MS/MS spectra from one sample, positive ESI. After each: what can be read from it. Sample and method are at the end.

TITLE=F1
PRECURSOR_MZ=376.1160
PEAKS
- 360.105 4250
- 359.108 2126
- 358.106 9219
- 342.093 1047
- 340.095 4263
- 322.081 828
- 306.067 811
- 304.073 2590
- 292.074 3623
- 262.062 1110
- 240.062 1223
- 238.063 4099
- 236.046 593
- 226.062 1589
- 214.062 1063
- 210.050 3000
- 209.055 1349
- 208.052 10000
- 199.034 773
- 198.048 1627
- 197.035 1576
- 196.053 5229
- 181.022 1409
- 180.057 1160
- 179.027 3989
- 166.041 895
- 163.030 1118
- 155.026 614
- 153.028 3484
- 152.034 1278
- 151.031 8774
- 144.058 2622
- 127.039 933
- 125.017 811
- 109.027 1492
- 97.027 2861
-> Ion C16H23ClNO7+, likely [M+H]+ of C16H22ClNO7; structure open. Elutes at 1.9 min.
Annotated peaks: 97.027 C5H5O2+; 109.027 C6H5O2+; 127.039 C6H7O3+; 144.058 C7H11ClN+; 151.031 C9H8Cl+; 155.026 C8H8ClO+; 163.030 C10H8Cl+; 166.041 C9H9ClN+; 179.027 C10H8ClO+; 180.057 C10H11ClN+; 196.053 C10H11ClNO+; 197.035 C10H10ClO2+; 208.052 C11H11ClNO+; 214.062 C10H13ClNO2+; 226.062 C11H13ClNO2+; 238.063 C12H13ClNO2+; 240.062 C8H15ClNO5+; 262.062 C14H13ClNO2+; 292.074 C15H15ClNO3+ loss of CH8O4; 304.073 C16H15ClNO3+ loss of H8O4; 340.095 C16H19ClNO5+ loss of 2 H2O; 358.106 C16H21ClNO6+ loss of H2O

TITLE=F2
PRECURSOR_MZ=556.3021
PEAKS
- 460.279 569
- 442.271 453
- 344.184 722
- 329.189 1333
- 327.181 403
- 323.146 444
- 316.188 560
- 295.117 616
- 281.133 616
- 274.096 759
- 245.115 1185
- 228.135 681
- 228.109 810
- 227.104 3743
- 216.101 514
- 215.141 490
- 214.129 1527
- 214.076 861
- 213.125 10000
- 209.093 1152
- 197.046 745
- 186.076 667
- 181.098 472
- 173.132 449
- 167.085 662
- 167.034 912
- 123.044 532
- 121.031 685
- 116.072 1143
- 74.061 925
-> Ion C25H42N5O9+, likely [M+H]+ of C25H41N5O9; structure open. This scan alone may not settle the call. Elutes at 3.2 min.
Structure candidates for C25H41N5O9 [M+H]+, most likely first: CC(=O)NC(C(=O)NC(C(=O)NC(C(=O)N1CCCC1C(=O)N1CCCC1C(=O)O)C(C)C)C(C)O)C(C)O (in silico): 0.17; not listed: 0.83
Annotated peaks: 74.061 C3H8NO+; 123.044 C7H7O2+; 167.085 C13H11+; 173.132 C13H17+; 181.098 C9H13N2O2+; 209.093 C10H13N2O3+; 213.125 C10H17N2O3+; 216.101 C13H14NO2+; 228.135 C10H18N3O3+; 327.181 C17H27O6+; 460.279 C20H38N5O7+ loss of C5H4O2

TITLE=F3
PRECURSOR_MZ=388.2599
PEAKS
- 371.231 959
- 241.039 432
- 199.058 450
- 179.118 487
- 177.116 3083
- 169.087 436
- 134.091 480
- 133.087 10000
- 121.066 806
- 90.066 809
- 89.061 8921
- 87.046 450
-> Ion formula probably C17H34N5O5+. The call may need more than this one scan. Elutes at 3.4 min.
Annotated peaks: 121.066 C8H9O+; 169.087 C9H13O3+; 371.231 C17H31N4O5+ loss of NH3

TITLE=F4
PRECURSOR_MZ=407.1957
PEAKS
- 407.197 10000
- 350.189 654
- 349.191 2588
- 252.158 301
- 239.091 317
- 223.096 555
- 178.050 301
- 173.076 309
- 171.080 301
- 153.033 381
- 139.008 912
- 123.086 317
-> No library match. Candidate ion formulas, none certain: C16H31N4O6S+, score 0.11. Elutes at 3.5 min.

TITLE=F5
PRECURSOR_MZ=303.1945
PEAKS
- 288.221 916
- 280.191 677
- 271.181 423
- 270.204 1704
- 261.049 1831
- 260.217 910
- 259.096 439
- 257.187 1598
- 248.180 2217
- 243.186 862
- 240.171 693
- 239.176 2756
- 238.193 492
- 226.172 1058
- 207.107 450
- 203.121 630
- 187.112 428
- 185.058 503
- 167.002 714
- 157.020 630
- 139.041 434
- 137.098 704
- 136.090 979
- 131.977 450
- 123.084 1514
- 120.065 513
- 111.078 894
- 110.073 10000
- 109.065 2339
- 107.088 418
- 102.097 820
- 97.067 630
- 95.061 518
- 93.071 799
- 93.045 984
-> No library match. No confident formula. Mass differences fit CH2O2 to 257.187, CH2O2 + H2O to 239.176. Fragments with one fitting formula: 95.061 C5H7N2+, 93.071 C7H9+. Elutes at 3.6 min.

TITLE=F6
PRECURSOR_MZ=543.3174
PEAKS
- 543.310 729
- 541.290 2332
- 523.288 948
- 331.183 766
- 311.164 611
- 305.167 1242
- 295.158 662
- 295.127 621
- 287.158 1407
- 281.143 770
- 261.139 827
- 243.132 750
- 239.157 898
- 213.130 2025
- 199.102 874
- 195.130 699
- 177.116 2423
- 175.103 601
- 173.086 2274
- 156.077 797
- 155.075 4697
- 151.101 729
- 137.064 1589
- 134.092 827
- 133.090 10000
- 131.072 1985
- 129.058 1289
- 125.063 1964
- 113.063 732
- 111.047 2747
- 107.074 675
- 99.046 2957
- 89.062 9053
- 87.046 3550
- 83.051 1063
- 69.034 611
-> Ion formula probably C29H43N4O6+. Another ion of the same compound would help confirm this. Some main peaks are unassigned, so the spectrum may be mixed. Elutes at 3.7 min.

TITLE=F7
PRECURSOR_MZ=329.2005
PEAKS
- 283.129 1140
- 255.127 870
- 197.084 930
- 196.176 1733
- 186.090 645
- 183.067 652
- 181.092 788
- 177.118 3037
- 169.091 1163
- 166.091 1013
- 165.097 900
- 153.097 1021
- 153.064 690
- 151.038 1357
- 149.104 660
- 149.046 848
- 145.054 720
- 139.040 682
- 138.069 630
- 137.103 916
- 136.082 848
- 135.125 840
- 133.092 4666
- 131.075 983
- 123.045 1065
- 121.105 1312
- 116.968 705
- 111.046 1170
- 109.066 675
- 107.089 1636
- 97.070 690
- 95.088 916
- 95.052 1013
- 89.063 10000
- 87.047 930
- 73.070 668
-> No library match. No confident formula. Fragments with one fitting formula: 111.046 C6H7O2+, 109.066 C7H9O+. Elutes at 4.0 min.

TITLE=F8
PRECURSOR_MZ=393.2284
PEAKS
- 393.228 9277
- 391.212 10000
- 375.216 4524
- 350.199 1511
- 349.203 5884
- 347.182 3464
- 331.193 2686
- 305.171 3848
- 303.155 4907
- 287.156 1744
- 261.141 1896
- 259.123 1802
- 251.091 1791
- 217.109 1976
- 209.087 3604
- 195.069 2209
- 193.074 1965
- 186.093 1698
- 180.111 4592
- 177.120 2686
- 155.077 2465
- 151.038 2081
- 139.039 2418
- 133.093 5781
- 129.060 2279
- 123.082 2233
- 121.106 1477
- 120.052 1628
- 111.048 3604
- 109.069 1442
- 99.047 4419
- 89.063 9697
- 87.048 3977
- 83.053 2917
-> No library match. No confident formula. Mass differences fit H2O to 375.216. Fragments with one fitting formula: 123.082 C8H11O+. Elutes at 4.0 min.

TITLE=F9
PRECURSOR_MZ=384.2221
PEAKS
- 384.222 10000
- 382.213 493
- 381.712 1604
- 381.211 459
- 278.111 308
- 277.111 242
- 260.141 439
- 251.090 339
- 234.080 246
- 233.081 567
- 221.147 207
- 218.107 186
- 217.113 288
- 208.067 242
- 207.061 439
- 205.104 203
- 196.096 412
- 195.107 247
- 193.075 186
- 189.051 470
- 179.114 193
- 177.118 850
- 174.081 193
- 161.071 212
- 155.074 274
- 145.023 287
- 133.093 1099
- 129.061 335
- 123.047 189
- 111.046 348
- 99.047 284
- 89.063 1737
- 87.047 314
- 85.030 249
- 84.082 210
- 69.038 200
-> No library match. No confident formula. Fragments with one fitting formula: 85.030 C4H5O2+, 84.082 C5H10N+. Elutes at 4.1 min.

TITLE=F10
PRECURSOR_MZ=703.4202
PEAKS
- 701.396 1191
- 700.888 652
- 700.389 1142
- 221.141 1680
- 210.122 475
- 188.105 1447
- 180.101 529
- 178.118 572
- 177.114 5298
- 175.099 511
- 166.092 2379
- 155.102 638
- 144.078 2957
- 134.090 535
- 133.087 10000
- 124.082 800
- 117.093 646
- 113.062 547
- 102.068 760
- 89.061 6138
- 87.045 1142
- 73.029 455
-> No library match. No confident formula. Fragments with one fitting formula: 89.061 C4H9O2+, 87.045 C4H7O2+. Elutes at 4.5 min.

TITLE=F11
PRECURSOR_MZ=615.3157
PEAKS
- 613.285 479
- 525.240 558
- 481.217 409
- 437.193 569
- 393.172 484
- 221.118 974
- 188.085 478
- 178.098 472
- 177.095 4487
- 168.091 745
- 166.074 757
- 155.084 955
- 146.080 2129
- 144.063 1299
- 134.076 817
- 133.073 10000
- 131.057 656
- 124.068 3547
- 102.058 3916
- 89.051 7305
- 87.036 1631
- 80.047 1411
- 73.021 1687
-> Ion formula probably C33H44N4NaO6+. This scan alone may not settle the call. Elutes at 4.8 min.

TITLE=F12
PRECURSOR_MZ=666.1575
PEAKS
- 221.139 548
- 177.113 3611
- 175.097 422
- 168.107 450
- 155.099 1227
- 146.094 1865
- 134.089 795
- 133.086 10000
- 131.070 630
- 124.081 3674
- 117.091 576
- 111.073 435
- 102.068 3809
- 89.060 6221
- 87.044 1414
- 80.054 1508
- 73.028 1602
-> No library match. No confident formula. Fragments with one fitting formula: 89.060 C4H9O2+, 87.044 C4H7O2+, 73.028 C3H5O2+. Elutes at 4.9 min.

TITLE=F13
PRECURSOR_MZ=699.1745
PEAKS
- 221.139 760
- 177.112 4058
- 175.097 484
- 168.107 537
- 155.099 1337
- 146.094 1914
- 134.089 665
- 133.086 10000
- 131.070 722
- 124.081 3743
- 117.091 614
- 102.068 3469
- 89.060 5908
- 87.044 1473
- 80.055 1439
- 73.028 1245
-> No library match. No confident formula. Fragments with one fitting formula: 89.060 C4H9O2+, 87.044 C4H7O2+, 73.028 C3H5O2+. Elutes at 4.9 min.

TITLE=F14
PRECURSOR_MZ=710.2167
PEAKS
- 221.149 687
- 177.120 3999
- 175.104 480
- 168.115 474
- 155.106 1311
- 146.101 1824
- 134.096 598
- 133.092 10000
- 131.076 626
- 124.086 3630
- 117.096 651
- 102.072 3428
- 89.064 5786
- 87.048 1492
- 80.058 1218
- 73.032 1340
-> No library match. No confident formula. Elutes at 4.9 min.

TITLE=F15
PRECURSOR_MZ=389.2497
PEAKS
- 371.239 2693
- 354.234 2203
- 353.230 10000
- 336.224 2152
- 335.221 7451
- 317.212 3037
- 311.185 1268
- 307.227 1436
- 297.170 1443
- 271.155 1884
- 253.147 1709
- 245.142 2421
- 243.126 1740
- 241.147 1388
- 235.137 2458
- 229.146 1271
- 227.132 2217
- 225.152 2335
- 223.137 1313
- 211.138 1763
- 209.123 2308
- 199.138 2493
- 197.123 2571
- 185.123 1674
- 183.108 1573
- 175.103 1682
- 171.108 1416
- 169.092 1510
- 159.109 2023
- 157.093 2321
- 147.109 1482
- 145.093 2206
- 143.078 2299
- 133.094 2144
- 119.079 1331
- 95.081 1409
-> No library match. No confident formula. Mass differences fit H2O to 371.239, 2 H2O to 353.230. Elutes at 5.1 min.

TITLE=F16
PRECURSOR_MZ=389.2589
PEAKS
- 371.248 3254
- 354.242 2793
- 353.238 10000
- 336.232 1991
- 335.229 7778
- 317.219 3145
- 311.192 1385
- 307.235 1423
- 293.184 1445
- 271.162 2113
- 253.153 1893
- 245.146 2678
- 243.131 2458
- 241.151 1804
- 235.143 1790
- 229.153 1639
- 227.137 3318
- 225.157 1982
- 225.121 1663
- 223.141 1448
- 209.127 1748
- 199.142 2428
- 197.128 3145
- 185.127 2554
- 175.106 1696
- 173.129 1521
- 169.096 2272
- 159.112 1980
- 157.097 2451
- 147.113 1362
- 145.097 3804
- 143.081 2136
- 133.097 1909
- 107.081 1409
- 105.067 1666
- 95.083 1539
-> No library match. No confident formula. Mass differences fit H2O to 371.248, 2 H2O to 353.238, 3 H2O to 335.229. Elutes at 5.1 min.

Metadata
Source: Homo sapiens
Acquired on: maXis
Extract: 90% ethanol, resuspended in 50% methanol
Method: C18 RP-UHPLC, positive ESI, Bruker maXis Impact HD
Material: feces (swab extract)
Project: feeding study
Keywords: human, fecal, swab wash test
